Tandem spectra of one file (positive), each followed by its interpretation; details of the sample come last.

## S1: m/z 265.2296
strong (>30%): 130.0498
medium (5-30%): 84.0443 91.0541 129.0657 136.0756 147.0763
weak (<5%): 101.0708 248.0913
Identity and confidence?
No confident formula. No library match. Observed at 9.3 min.

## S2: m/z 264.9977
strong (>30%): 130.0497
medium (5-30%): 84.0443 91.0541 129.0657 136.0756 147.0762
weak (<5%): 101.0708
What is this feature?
No confident formula. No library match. Observed at 9.3 min.

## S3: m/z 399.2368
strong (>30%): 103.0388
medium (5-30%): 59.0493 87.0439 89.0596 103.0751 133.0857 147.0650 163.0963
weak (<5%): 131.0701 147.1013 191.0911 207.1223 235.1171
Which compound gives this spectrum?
Ion formula probably C21H35O7+. This ion alone may not settle the call. Confidence 0.55. Observed at 9.3 min.

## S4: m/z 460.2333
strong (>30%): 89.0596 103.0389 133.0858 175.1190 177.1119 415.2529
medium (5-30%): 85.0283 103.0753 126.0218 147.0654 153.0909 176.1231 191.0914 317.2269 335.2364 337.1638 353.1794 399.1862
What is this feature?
Low-mass fragments fit 133.0858 C6H13O3+, 103.0389 C4H7O3+, 89.0596 C4H9O2+. Possible markers: 133.0858 (polyethylene glycol unit), 89.0596 (polyethylene glycol unit). No confident formula. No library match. Observed at 9.3 min.

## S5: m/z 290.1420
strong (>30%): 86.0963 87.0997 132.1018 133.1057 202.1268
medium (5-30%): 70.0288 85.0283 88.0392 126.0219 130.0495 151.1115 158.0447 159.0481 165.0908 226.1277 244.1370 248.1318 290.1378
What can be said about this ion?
Losses from the precursor: C2H2O to 248.1318, CH2O2 to 244.1370. Ion C12H21N2O6+, likely [M+H]+ of C12H20N2O6; structure open. Likely class: Carboxylic acids and derivatives. The selected precursor is its M+1 isotope peak. Confidence 0.90. Observed at 9.3 min.

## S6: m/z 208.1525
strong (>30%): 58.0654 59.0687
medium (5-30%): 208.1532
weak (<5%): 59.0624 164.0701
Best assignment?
[M+H]+ of C12H18N2O; best candidate, uncertain: Norlidocaine, CCNCC(=O)Nc1c(C)cccc1C. The selected precursor is its M+1 isotope peak. Confidence 0.51. Observed at 9.3 min.

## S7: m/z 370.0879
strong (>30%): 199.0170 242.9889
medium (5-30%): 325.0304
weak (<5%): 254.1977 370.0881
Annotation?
Losses from the precursor: C2H7N to 325.0304. Ion formula probably C15H20N3O4S2+. Confidence 0.65. Observed at 9.3 min.

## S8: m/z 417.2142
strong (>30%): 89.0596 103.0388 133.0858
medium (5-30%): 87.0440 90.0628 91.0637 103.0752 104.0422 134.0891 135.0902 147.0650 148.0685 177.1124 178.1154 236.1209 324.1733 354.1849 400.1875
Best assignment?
Likely magnesium adduct ion: MgC13H35N3O10+. Confidence 0.53. Observed at 9.3 min.

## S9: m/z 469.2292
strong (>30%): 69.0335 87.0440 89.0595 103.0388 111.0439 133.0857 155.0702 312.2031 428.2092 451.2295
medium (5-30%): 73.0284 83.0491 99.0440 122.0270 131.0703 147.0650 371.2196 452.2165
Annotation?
Low-mass fragments fit 103.0388 C4H7O3+, 89.0595 C4H9O2+, 87.0440 C4H7O2+. Possible markers: 89.0595 (polyethylene glycol unit). No confident formula. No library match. Observed at 9.3 min.

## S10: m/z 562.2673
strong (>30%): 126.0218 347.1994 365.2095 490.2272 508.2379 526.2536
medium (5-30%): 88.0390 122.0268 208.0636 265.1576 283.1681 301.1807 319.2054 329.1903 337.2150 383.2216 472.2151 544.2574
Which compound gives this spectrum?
Losses from the precursor: H2O to 544.2574. Ion formula probably C26H44NO10S+. Confidence 0.51. Observed at 9.4 min.

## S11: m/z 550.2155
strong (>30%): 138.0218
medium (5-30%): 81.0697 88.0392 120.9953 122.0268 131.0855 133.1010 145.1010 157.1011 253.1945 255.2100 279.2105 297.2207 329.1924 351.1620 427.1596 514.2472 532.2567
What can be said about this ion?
Low-mass fragments fit 157.1011 C12H13+, 133.1010 C10H13+, 88.0392 C3H6NO2+. No confident formula. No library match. Observed at 9.4 min.

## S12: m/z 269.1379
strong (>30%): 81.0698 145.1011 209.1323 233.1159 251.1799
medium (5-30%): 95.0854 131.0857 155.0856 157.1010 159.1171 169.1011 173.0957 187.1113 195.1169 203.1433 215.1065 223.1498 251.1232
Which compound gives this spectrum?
Losses from the precursor: 2 H2O to 233.1159, 3 H2O to 215.1065. Ion formula probably C14H21O5+. Confidence 0.71. Observed at 9.4 min.

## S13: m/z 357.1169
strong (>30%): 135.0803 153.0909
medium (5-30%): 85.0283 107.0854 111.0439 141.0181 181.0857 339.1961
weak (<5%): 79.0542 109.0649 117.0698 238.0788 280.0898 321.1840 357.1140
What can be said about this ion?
Losses from the precursor: C6H8O6 to 181.0857. Ion formula probably C16H21O9+. Confidence 0.78. Observed at 9.4 min.

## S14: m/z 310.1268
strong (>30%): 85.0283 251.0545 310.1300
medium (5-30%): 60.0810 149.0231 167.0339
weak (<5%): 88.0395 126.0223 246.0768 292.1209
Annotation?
Losses from the precursor: C3H9N to 251.0545. Low-mass fragments fit 85.0283 C4H5O2+, 60.0810 C3H10N+. Possible markers: 85.0283 (the acylcarnitine marker). Candidate ion formulas, none certain: C15H20NO6+, score 0.25. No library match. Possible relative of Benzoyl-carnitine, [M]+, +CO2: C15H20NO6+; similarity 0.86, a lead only. Observed at 9.4 min.

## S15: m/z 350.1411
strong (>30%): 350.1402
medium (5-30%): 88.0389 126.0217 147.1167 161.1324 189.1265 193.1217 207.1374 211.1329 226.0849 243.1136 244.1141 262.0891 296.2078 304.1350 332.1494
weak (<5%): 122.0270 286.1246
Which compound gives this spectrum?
Losses from the precursor: CH2O2 to 304.1350, CH2O2 + H2O to 286.1246. Ion formula probably C18H24NO4S+. Confidence 0.74. Observed at 9.4 min.
Ranked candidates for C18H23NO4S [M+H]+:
  Estrone sulfamate, CC12CCC3c4ccc(OS(N)(=O)=O)cc4CCC3C1CCC2=O: 0.14
  O=C(O)CCCC=CCC1=CCCC1NS(=O)(=O)c1ccccc1: 0.04
  none of these: 0.82

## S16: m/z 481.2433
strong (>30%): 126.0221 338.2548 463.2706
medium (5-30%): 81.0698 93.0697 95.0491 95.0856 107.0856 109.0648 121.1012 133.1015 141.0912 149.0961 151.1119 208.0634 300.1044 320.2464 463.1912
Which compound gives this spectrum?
Low-mass fragments fit 141.0912 C8H13O2+, 95.0491 C6H7O+, 81.0698 C6H9+. No confident formula. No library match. Observed at 9.4 min.

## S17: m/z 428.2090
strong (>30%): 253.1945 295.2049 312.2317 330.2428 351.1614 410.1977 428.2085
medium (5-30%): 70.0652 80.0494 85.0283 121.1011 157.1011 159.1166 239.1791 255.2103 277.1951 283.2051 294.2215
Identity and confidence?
Losses from the precursor: H2O to 410.1977. Low-mass fragments fit 157.1011 C12H13+, 80.0494 C5H6N+, 70.0652 C4H8N+. Possible markers: 70.0652 (proline immonium). Candidate ion formulas, none certain: C24H31ClN3O2+, score 0.87. The first would be C24H30ClN3O2 as [M+H]+. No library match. Observed at 9.4 min.

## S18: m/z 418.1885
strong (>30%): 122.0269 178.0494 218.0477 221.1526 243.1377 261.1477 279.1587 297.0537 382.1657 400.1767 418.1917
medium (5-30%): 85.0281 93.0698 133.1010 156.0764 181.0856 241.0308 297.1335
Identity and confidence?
Ion formula probably C19H32NO7S+. Confidence 0.57. Observed at 9.4 min.

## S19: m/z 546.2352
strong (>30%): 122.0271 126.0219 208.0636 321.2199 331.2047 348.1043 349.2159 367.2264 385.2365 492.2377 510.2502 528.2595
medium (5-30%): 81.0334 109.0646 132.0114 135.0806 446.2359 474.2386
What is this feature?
Low-mass fragments fit 135.0806 C9H11O+, 109.0646 C7H9O+, 81.0334 C5H5O+. No confident formula. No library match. Observed at 9.4 min.

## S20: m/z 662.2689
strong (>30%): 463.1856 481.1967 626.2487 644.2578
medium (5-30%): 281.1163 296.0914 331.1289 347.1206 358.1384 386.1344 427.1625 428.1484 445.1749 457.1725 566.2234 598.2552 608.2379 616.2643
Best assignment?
Losses from the precursor: H2O to 644.2578, 2 H2O to 626.2487. Candidate ion formulas, none certain: C33H39F3N3O8+, score 0.40; C35H40N3O10+, score 0.20. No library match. Observed at 9.5 min.

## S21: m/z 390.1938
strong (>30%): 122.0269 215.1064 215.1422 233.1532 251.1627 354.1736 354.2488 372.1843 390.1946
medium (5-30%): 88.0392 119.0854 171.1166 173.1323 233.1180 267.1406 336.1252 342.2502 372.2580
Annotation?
Losses from the precursor: H2O to 372.1843, 2 H2O to 354.1736. Ion formula probably C18H32NO6S+. Confidence 0.81. Observed at 9.5 min.

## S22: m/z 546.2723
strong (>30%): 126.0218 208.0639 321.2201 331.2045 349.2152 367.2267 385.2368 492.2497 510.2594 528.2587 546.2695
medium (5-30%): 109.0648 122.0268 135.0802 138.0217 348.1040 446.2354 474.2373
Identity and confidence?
Ion formula probably C26H44NO9S+. Likely class: Steroids and steroid derivatives. Confidence 0.87. Observed at 9.5 min.

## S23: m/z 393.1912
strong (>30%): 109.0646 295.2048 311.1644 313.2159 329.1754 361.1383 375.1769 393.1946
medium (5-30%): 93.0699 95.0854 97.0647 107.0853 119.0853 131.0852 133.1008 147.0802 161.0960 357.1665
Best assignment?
Losses from the precursor: CH2O2 + H2O to 329.1754. Low-mass fragments fit 131.0852 C10H11+, 119.0853 C9H11+, 109.0646 C7H9O+. No confident formula. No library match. Observed at 9.5 min.

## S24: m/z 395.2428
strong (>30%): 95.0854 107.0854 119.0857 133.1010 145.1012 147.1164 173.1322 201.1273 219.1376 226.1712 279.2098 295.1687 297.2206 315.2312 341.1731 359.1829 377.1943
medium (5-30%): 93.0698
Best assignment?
Low-mass fragments fit 145.1012 C11H13+, 133.1010 C10H13+, 95.0854 C7H11+. No confident formula. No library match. Observed at 9.5 min.

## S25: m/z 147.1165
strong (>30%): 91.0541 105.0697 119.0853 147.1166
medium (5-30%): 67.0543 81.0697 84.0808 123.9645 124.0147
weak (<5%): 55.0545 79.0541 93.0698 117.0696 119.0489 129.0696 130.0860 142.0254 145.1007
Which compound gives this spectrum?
Losses from the precursor: C2H4 to 119.0853, C3H6 to 105.0697, C4H8 to 91.0541. Low-mass fragments fit 119.0853 C9H11+, 105.0697 C8H9+, 91.0541 C7H7+. Possible markers: 91.0541 (benzyl or tropylium). No confident formula. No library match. Observed at 9.5 min.

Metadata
Source: Homo sapiens
Sample metadata: material: meconium; method: LC-MS/MS positive, data-dependent MS2 setting IE2
Data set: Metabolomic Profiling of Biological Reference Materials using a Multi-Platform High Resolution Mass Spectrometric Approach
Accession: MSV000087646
